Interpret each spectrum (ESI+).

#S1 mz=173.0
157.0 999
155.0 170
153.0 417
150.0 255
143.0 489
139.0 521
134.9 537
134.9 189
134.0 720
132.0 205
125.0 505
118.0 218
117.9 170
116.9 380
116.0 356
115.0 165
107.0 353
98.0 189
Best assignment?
Reads as inorganic or metal-containing ion. This scan alone may not settle the call. Retention time: 139 s.

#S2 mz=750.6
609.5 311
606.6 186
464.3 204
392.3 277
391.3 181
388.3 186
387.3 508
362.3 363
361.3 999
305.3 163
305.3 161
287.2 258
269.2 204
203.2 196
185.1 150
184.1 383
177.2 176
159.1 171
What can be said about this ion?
Ion formula probably C43H77NO7P+. This scan alone may not settle the call. Retention time: 561 s.

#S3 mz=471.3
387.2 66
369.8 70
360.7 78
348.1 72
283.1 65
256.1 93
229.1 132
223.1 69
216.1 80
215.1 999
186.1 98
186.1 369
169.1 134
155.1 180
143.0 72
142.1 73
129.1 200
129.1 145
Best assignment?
Ion formula probably C20H35N6O7+. This spectrum alone may not be enough to confirm it. Retention time: 152 s.

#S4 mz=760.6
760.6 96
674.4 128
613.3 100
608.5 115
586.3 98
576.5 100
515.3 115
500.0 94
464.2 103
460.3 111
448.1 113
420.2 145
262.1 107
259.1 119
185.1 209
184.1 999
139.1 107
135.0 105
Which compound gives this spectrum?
The ion is C42H83NO8P+. This scan alone may not settle the call. Retention time: 370 s.

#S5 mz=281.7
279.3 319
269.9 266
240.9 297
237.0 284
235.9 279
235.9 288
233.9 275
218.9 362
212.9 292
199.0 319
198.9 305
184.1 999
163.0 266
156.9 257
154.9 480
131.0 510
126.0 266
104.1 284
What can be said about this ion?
Reads as inorganic or metal-containing ion. Retention time: 414 s.

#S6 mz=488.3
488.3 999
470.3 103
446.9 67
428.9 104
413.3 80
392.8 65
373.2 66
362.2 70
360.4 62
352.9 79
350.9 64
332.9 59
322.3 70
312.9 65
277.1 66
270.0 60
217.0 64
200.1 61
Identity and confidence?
Ion formula probably C26H43NNaO6+. Another ion of the same compound would help confirm this. Retention time: 282 s.

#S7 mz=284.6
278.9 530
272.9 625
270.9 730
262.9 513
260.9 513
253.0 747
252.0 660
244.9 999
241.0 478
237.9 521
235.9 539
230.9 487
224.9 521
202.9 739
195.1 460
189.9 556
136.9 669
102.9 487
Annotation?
Reads as inorganic or metal-containing ion. Retention time: 383 s.

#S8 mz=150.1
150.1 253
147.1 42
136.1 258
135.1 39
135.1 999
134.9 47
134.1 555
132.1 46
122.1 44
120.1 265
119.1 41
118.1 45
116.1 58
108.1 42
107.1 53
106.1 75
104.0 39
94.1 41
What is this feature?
Ion formula probably C10H16N+. This scan alone may not settle the call. Retention time: 367 s.

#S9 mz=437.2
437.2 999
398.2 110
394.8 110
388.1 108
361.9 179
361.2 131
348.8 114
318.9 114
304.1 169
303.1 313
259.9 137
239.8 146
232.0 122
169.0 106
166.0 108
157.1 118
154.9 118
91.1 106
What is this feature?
Ion formula probably C24H30NaO6+. Another ion of the same compound would help confirm this. Retention time: 360 s.

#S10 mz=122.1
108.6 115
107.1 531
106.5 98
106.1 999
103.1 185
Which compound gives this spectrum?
Ion C8H12N+, likely [M+H]+ of C8H11N; structure open. Retention time: 452 s.

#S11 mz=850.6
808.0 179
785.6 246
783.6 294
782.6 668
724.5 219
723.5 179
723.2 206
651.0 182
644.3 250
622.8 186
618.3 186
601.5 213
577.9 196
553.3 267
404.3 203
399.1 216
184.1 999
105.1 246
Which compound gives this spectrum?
Ion formula probably C45H82NNaO10P+. Another ion of the same compound would help confirm this. Retention time: 486 s.

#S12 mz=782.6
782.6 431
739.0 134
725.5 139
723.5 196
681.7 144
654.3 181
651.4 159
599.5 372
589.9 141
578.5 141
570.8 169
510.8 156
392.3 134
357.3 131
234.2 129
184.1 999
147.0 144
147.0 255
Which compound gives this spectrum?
Ion formula probably C44H81NO8P+. This scan alone may not settle the call. Retention time: 410 s.

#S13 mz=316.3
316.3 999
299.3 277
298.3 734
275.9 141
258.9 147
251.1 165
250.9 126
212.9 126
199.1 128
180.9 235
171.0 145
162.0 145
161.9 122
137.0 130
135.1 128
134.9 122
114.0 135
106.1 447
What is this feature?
Ion formula probably C19H42NO2+. Retention time: 355 s.

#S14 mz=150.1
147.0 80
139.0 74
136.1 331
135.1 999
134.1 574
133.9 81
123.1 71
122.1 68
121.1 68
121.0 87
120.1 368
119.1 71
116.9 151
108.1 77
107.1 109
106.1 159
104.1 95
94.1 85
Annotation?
Ion formula probably C10H16N+. Retention time: 301 s.

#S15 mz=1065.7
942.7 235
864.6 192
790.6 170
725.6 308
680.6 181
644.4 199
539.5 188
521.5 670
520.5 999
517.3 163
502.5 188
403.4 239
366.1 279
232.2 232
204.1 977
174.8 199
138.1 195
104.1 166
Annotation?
Ion formula probably C54H101N2O18+. This scan alone may not settle the call. Retention time: 540 s.

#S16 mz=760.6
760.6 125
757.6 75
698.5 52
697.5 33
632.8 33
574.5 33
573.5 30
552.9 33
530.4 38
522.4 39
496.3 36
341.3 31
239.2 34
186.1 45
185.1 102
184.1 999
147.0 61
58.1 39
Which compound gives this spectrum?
Probably PC 34:1, C42H82NO8P, as [M+H]+. This scan alone may not settle the call. Retention time: 398 s.

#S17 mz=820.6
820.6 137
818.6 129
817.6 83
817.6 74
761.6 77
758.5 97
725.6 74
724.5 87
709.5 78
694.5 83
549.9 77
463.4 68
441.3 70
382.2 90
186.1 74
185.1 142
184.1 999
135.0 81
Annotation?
Ion formula probably C48H87NO7P+. Retention time: 561 s.

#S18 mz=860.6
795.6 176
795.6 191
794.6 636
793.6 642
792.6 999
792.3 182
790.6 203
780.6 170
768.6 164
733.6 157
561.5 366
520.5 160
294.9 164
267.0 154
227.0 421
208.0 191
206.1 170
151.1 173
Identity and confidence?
Ion formula probably C47H84NNaO9P+. Another ion of the same compound would help confirm this. Retention time: 583 s.

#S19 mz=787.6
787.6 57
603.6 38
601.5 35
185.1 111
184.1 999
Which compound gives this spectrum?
Ion formula probably C44H85NO8P+. The selected precursor is its M+1 isotope peak. Retention time: 479 s.

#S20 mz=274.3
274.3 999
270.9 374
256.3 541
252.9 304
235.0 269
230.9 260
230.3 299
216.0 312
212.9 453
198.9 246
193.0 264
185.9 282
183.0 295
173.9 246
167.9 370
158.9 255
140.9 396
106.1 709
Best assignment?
Ion formula probably C16H36NO2+. This scan alone may not settle the call. Retention time: 307 s.

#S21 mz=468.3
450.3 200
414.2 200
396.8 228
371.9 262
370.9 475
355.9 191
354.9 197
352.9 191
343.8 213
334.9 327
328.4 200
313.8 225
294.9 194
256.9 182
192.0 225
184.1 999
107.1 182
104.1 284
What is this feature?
Ion formula probably C22H47NO7P+. This scan alone may not settle the call. Retention time: 344 s.

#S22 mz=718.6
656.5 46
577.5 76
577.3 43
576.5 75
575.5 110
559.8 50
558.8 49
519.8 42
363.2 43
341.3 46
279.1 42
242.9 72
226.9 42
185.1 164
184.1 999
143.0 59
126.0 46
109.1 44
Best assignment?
Ion formula probably C40H81NO7P+. This scan alone may not settle the call. Retention time: 535 s.

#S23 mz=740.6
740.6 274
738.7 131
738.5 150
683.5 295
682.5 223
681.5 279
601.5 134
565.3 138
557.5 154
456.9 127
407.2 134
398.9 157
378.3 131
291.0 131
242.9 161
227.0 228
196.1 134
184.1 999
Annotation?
Ion formula probably C40H80NNaO7P+. Another ion of the same compound would help confirm this. Retention time: 552 s.

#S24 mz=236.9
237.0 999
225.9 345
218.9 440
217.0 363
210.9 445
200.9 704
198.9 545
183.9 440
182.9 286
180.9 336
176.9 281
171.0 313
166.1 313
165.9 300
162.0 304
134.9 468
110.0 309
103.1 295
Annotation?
Reads as inorganic or metal-containing ion. Retention time: 134 s.

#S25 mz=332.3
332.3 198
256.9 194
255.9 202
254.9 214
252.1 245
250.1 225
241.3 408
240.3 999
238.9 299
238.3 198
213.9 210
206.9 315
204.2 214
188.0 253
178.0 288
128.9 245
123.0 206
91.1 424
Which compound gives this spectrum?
Ion formula probably C23H42N+. This scan alone may not settle the call. Retention time: 400 s.

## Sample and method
Organism: Homo sapiens
MS platform: maXis
Extract: ethyl acetate then methanol
Clinical group: cystic fibrosis
Material: sputum
Method: Bruker maXis qTOF, positive mode, LC-MS/MS
Dataset: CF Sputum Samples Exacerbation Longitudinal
Tags: cystic fibrosis, sputum
